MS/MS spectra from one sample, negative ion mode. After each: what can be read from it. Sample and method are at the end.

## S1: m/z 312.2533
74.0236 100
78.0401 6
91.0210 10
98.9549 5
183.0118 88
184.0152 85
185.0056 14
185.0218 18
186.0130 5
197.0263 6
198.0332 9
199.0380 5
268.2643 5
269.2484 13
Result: [M-H]- of C18H35NO3; a weak lead is N-palmitoylglycine, CCCCCCCCCCCCCCCC(=O)NCC(=O)O or something close to it.

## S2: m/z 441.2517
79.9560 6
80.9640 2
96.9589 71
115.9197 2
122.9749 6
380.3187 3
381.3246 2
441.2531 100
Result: Ranked ion formulas (unconfirmed): C20H41O8S- (score 0.11, explains 66%). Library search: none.

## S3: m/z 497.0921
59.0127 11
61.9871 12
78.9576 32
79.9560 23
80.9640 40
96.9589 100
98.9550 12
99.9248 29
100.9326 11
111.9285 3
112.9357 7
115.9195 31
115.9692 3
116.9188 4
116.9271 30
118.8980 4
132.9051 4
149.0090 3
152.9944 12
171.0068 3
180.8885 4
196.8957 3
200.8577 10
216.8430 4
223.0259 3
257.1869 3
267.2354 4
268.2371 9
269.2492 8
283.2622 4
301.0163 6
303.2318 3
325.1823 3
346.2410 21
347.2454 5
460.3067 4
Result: Reads as inorganic or metal-containing ion.

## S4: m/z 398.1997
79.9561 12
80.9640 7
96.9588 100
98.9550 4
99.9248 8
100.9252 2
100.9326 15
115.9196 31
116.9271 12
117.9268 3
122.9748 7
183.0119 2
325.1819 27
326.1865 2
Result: Tentative composition C20H32NO5S-.
Annotated peaks: 80.9640: HO3S-; 96.9588: HO4S-; 122.9748: C2H3O4S-; 325.1819: C18H29O3S- (loss of C2H3NO2)

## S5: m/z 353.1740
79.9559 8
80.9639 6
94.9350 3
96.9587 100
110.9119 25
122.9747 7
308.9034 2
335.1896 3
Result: Ranked ion formulas (unconfirmed): C14H29N2O6S- (score 0.29, explains 50%). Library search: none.

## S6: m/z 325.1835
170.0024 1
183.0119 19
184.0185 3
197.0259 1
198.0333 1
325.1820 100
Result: Composition C18H29O3S-; not identified further.

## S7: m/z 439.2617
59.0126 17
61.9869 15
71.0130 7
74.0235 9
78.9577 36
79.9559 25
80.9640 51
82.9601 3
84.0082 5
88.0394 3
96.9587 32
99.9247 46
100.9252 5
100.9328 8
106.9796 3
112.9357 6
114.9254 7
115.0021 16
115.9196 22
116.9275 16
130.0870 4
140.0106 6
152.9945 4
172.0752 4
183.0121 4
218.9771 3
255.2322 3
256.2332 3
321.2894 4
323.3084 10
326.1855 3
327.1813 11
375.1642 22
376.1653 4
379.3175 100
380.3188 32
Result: Low-mass fragments fit 74.0235 C2H4NO2-, 71.0130 C3H3O2-. No confident formula. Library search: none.

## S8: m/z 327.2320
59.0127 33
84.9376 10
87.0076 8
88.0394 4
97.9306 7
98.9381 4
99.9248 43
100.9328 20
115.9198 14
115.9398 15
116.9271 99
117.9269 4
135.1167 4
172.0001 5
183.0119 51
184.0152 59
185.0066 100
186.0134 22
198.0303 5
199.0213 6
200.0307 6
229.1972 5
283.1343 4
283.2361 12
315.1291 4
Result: Tentative composition C22H31O2-. The call may need more than this one scan.

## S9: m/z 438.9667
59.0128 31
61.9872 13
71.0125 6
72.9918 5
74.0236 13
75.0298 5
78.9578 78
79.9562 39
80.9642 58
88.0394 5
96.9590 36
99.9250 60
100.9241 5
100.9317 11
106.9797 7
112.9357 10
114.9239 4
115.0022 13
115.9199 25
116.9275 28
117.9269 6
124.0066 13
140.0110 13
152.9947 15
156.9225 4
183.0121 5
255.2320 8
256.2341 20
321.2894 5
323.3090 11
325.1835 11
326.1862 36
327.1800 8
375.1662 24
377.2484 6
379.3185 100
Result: Low-mass fragments fit 115.0022 C4H3O4-, 74.0236 C2H4NO2-, 59.0128 C2H3O2-. No confident formula. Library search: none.

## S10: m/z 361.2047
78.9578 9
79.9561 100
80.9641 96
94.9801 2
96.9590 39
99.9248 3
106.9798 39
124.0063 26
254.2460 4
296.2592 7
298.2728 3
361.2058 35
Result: Tentative composition C18H33O5S-.
Annotated peaks: 80.9641: HO3S-; 96.9590: HO4S-; 106.9798: C2H3O3S-; 361.2058: C18H33O5S- precursor

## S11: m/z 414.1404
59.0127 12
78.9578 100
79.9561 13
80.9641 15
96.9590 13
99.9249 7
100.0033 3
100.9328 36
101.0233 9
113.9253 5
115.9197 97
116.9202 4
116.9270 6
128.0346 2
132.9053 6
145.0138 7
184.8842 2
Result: Low-mass fragments fit 145.0138 C5H5O5-, 101.0233 C4H5O3-, 59.0127 C2H3O2-. No confident formula. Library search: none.

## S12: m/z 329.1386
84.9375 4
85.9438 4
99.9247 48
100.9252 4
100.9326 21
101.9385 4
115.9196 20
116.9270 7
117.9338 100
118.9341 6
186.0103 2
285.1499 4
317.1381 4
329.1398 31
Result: Tentative composition C19H21O5-. Much of the strong signal is not assigned to this ion.

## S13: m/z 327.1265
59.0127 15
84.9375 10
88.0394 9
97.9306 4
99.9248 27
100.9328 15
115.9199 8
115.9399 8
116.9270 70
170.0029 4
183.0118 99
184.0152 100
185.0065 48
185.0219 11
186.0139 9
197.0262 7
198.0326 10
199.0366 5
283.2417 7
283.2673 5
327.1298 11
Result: Likely formula C16H24O5S ([M-H]-, ion C16H23O5S-).

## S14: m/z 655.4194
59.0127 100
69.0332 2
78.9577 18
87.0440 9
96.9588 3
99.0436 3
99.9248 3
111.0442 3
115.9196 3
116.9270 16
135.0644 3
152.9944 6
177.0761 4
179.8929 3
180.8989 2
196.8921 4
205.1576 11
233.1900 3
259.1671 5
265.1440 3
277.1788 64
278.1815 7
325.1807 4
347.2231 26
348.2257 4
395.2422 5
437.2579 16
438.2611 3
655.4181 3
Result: Tentatively CC(C)(C)c1cc(CCC(=O)OCC(CO)(CO)COC(=O)CCc2cc(C(C)(C)C)c(O)c(C(C)(C)C)c2)cc(C(C)(C)C)c1O (C39H60O8, [M-H]-). Class: Benzene and substituted derivatives.
Annotated peaks: 59.0127: C2H3O2-; 87.0440: C4H7O2-; 177.0761: C7H13O5-; 205.1576: C14H21O-; 277.1788: C17H25O3-; 395.2422: C22H35O6-; 655.4181: C39H59O8- precursor
Candidates for C39H60O8 [M-H]-, with the chance of each: CC(C)(C)c1cc(CCC(=O)OCC(CO)(CO)COC(=O)CCc2cc(C(C)(C)C)c(O)c(C(C)(C)C)c2)cc(C(C)(C)C)c1O, p=67%; other, p=33%

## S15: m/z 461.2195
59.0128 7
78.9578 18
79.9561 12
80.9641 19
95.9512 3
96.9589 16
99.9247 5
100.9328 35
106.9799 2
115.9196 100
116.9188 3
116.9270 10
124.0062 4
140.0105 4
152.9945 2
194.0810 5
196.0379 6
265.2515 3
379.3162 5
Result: Tentative composition C20H36F3O6S-. Another ion of the same compound would help confirm this. Much of the strong signal is not assigned to this ion.

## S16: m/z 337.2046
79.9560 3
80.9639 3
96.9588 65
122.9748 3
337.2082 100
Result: Ranked ion formulas (unconfirmed): C16H33O5S- (score 0.21, explains 77%). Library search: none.

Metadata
Organism listed for the study: Rattus norvegicus
Acquired on: Thermo Q Exactive HF-X Orbitrap
Method: negative ion mode, reversed phase HSS T3
Run details: chromatography: Reversed phase; ACQUITY UPLC HSS T3 (100 x 2.1mm,1.8um); material: Rat H9C2 cell line
Title: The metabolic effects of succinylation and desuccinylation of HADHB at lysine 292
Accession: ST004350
